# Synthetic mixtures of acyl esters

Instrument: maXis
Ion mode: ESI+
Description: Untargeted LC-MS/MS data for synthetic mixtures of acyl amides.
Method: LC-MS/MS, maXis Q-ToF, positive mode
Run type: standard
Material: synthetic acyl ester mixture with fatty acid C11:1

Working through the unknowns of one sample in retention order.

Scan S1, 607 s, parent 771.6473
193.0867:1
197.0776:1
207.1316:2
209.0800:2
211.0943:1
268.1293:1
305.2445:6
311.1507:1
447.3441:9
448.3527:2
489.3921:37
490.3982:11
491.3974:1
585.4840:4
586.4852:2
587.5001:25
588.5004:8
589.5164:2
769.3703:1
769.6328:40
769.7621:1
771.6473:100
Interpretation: Ion formula probably C47H88NaO6+.

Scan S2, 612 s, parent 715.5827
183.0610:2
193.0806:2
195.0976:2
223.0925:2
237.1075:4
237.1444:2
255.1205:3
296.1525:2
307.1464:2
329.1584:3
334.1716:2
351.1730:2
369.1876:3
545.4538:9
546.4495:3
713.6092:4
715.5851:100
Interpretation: Ion formula probably C43H80NaO6+. A better scan would help confirm this.

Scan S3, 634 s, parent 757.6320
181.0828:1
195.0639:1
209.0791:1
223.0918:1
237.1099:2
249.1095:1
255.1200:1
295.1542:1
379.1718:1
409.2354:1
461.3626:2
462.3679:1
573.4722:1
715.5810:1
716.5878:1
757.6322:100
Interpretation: Ion formula probably C46H86NaO6+.

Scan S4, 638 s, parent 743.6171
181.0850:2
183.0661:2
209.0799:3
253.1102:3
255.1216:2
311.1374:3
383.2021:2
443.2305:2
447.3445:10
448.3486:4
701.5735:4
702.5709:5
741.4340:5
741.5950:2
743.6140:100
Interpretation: Ion formula probably C45H84NaO6+. A better scan would help confirm this.

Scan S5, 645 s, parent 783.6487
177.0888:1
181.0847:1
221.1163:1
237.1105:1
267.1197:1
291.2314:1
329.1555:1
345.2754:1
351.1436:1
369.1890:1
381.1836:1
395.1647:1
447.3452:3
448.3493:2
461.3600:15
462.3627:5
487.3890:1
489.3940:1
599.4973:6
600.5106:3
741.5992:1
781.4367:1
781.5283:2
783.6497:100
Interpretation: C48H88NaO6+; most likely C48H88O6 as [M+Na]+. No structure assigned. Class: Glycerolipids. A better scan would help confirm this.

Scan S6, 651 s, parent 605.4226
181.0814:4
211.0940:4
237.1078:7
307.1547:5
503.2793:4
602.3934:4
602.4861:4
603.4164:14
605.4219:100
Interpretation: Ion formula probably C39H57O5+. A better scan would help confirm this.

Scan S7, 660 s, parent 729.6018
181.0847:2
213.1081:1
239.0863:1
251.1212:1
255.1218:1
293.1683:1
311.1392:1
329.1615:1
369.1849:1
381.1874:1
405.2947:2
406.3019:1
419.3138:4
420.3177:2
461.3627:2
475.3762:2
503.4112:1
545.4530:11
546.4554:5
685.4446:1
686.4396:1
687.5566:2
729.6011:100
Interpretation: C44H82NaO6+; most likely C44H82O6 as [M+Na]+. No structure assigned. Class: Glycerolipids. A better scan would help confirm this.

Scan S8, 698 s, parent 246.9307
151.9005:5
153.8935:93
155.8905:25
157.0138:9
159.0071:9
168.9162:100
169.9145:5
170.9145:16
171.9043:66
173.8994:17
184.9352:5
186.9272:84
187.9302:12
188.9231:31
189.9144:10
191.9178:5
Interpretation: Likely inorganic or metal-containing ion.
